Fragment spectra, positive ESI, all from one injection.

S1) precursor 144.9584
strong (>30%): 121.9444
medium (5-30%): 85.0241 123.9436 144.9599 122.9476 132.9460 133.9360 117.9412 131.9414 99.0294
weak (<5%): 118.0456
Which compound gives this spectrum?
Likely inorganic or metal-containing ion. Estimated probability 0.80. Eluted at 7.6 min.

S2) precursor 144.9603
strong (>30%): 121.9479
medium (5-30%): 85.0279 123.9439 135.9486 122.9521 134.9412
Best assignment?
Likely inorganic or metal-containing ion. Estimated probability 0.80. Eluted at 7.8 min.

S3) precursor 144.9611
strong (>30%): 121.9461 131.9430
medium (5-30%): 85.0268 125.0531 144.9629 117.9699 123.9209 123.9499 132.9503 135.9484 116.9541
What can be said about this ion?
Likely inorganic or metal-containing ion. Estimated probability 0.80. Eluted at 7.8 min.

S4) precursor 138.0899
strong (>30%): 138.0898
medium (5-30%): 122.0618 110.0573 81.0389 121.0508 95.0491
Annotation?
Best ion formula, uncertain: C8H12NO+. A better scan would help confirm this. Eluted at 8.7 min.

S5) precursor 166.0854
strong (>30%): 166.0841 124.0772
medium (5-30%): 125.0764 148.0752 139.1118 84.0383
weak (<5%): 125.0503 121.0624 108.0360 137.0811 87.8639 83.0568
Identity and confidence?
Ion formula C9H12NO2+; adduct and structure open. A better scan would help confirm this. Eluted at 9.0 min.

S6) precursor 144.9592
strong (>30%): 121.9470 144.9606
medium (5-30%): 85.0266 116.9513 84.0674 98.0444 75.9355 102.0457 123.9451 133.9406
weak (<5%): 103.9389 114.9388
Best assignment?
Likely inorganic or metal-containing ion. Estimated probability 0.80. Eluted at 7.7 min.

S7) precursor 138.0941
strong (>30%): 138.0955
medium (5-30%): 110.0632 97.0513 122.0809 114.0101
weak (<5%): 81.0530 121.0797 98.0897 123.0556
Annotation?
Precursor loses C2H4 to 110.0632. No formula scored well. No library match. Eluted at 9.3 min.

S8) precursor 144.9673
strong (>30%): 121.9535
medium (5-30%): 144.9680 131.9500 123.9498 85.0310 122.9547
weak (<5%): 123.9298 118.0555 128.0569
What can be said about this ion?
Likely inorganic or metal-containing ion. Estimated probability 0.80. Eluted at 8.5 min.

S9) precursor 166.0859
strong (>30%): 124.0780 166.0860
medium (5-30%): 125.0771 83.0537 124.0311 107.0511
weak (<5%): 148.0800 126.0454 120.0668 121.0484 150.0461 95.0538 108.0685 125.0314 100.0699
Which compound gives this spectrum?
Best ion formula, uncertain: C9H12NO2+. A better scan would help confirm this. Eluted at 9.0 min.

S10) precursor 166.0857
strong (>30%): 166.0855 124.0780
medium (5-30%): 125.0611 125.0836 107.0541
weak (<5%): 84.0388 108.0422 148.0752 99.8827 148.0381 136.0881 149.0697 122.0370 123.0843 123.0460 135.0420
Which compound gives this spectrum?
Best ion formula, uncertain: C9H12NO2+. A better scan would help confirm this. Eluted at 9.0 min.

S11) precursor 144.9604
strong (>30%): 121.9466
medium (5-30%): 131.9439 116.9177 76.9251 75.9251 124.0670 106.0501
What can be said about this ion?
Likely inorganic or metal-containing ion. A better scan would help confirm this. Estimated probability 0.78. Eluted at 7.9 min.

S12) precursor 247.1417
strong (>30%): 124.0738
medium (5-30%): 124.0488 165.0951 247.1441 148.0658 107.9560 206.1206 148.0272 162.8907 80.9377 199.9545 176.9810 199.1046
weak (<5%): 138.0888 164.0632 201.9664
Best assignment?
Best ion formula, uncertain: C12H20N2NaO2+. Another ion of the same compound would help confirm this. Estimated probability 0.80. Eluted at 8.6 min.
Peak formulas, by exact mass: 138.0888 = C6H13NNaO+ (loss of C6H7NO)

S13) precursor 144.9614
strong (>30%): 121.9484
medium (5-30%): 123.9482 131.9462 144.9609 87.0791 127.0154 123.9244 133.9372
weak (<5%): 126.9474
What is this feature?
Likely inorganic or metal-containing ion. Estimated probability 0.80. Eluted at 8.0 min.

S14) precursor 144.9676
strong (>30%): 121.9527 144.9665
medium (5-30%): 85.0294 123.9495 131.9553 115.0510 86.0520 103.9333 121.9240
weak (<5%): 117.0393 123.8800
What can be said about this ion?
Likely inorganic or metal-containing ion. Estimated probability 0.80. Eluted at 8.6 min.

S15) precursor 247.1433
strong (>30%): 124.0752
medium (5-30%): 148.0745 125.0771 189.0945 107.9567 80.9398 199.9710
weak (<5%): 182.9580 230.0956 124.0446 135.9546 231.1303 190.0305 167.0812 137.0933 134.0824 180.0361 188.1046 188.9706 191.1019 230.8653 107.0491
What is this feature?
The ion at 124.0752 would be the monomer if this is a proton-bound dimer. Tentative formulas, best first: C14H19N2O2+, score 0.30. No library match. Eluted at 8.6 min.

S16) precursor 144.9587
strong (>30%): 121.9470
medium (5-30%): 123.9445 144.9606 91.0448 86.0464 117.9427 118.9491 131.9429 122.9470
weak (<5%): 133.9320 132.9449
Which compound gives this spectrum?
Likely inorganic or metal-containing ion. Estimated probability 0.80. Eluted at 7.7 min.

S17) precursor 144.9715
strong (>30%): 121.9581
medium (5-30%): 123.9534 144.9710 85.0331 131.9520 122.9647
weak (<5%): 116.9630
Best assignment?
Likely inorganic or metal-containing ion. Estimated probability 0.80. Eluted at 9.1 min.

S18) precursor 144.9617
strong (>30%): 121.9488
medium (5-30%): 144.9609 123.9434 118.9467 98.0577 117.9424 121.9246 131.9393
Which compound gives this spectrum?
Likely inorganic or metal-containing ion. Estimated probability 0.80. Eluted at 7.9 min.

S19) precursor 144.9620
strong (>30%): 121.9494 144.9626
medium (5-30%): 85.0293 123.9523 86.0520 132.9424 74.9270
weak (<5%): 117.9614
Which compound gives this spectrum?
Likely inorganic or metal-containing ion. Estimated probability 0.80. Eluted at 8.0 min.

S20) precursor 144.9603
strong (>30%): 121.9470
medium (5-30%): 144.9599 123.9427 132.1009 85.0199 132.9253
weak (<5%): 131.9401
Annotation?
Likely inorganic or metal-containing ion. Estimated probability 0.80. Eluted at 7.8 min.

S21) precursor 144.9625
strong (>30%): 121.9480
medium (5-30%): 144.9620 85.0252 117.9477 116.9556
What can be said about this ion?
Likely inorganic or metal-containing ion. A better scan would help confirm this. Estimated probability 0.76. Eluted at 8.0 min.

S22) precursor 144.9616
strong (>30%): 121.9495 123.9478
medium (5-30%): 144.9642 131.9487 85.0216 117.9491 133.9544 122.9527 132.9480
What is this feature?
Likely inorganic or metal-containing ion. Estimated probability 0.80. Eluted at 7.9 min.

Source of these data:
Species named by the depositors: Escherichia coli
Instrument: maXis 4G
Study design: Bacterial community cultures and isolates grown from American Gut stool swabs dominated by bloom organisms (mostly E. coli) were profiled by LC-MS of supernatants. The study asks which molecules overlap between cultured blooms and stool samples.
Material: culture supernatant
Extract: solid-phase extraction, methanol eluate
Medium: tryptic soy broth
Dataset: AMG Bloom Attack
